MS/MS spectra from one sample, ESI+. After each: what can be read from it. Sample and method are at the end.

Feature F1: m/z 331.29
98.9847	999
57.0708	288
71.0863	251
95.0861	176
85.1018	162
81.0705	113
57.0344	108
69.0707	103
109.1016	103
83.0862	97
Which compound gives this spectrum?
By mass alone: 109.1016 C8H13+, 95.0861 C7H11+, 85.1018 C6H13+, 83.0862 C6H11+, 81.0705 C6H9+, 71.0863 C5H11+, 69.0707 C5H9+. Elutes at 37.9 min.

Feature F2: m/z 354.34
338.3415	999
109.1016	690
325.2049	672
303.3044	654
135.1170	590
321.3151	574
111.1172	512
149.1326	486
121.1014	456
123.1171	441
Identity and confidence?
By mass alone: 149.1326 C11H17+, 135.1170 C10H15+, 123.1171 C9H15+, 121.1014 C9H13+, 111.1172 C8H15+, 109.1016 C8H13+. Elutes at 37.9 min.

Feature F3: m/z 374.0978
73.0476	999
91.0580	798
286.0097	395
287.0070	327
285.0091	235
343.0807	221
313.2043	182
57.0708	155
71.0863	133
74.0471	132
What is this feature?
By mass alone: 71.0863 C5H11+. Elutes at 37.9 min.

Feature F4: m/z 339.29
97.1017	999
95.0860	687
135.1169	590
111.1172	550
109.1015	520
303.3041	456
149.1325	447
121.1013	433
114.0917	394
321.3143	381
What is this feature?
By mass alone: 149.1325 C11H17+, 135.1169 C10H15+, 121.1013 C9H13+, 114.0917 C6H12NO+, 111.1172 C8H15+, 109.1015 C8H13+, 97.1017 C7H13+, 95.0860 C7H11+. Elutes at 38.0 min.

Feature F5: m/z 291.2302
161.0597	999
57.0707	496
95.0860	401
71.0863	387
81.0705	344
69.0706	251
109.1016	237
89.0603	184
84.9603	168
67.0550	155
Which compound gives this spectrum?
By mass alone: 109.1016 C8H13+, 95.0860 C7H11+, 89.0603 C4H9O2+, 81.0705 C6H9+, 71.0863 C5H11+, 69.0706 C5H9+, 67.0550 C5H7+, 57.0707 C4H9+. Elutes at 37.9 min.

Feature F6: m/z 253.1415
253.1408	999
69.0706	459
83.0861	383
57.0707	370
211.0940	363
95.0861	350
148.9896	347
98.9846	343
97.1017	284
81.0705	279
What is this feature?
By mass alone: 97.1017 C7H13+, 95.0861 C7H11+, 83.0861 C6H11+, 81.0705 C6H9+, 69.0706 C5H9+, 57.0707 C4H9+. Elutes at 37.9 min.

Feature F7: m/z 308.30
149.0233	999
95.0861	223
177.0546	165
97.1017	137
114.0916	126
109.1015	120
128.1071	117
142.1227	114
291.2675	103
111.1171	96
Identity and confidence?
By mass alone: 97.1017 C7H13+, 95.0861 C7H11+. Elutes at 37.9 min.

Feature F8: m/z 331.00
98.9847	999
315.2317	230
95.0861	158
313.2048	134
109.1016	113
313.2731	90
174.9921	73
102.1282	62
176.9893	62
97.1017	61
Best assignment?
By mass alone: 109.1016 C8H13+, 102.1282 C6H16N+, 97.1017 C7H13+, 95.0861 C7H11+. Elutes at 37.9 min.

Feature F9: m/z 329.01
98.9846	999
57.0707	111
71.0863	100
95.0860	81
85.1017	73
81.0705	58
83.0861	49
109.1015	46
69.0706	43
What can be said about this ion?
By mass alone: 95.0860 C7H11+, 85.1017 C6H13+, 81.0705 C6H9+, 71.0863 C5H11+, 57.0707 C4H9+. Elutes at 37.9 min.

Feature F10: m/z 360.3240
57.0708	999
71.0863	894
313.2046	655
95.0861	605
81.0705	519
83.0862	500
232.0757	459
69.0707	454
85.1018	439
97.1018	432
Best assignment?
By mass alone: 97.1018 C7H13+, 95.0861 C7H11+, 85.1018 C6H13+, 83.0862 C6H11+, 81.0705 C6H9+, 71.0863 C5H11+, 69.0707 C5H9+. Elutes at 37.9 min.

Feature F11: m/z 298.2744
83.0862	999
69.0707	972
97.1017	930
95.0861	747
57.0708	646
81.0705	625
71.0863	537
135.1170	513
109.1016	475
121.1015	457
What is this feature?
By mass alone: 109.1016 C8H13+, 97.1017 C7H13+, 95.0861 C7H11+, 83.0862 C6H11+, 81.0705 C6H9+, 71.0863 C5H11+, 69.0707 C5H9+. Elutes at 37.9 min.

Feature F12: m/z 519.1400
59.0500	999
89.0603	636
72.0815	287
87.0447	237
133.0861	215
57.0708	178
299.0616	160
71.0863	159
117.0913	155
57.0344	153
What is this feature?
By mass alone: 133.0861 C6H13O3+, 117.0913 C6H13O2+, 89.0603 C4H9O2+, 87.0447 C4H7O2+, 72.0815 C4H10N+, 71.0863 C5H11+, 59.0500 C3H7O+. Elutes at 37.9 min.

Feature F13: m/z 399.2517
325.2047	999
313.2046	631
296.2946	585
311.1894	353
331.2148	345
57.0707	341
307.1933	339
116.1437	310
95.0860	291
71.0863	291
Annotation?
By mass alone: 116.1437 C7H18N+, 95.0860 C7H11+, 71.0863 C5H11+, 57.0707 C4H9+. Elutes at 37.9 min.

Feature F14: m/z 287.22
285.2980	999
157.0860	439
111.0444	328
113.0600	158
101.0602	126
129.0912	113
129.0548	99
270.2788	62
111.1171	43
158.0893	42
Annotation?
By mass alone: 129.0912 C7H13O2+, 129.0548 C6H9O3+. Elutes at 38.0 min.

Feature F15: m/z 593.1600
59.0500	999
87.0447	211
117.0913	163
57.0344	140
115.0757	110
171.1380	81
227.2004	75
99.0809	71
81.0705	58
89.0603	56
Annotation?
By mass alone: 117.0913 C6H13O2+, 115.0757 C6H11O2+, 99.0809 C6H11O+, 89.0603 C4H9O2+, 87.0447 C4H7O2+, 81.0705 C6H9+, 59.0500 C3H7O+. Elutes at 37.9 min.

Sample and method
Organism: Theonella swinhoei
Mass spectrometer: Q Exactive
Preparation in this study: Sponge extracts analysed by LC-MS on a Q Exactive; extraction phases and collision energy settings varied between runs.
Project: Theonella swinhoei (white chemotype)
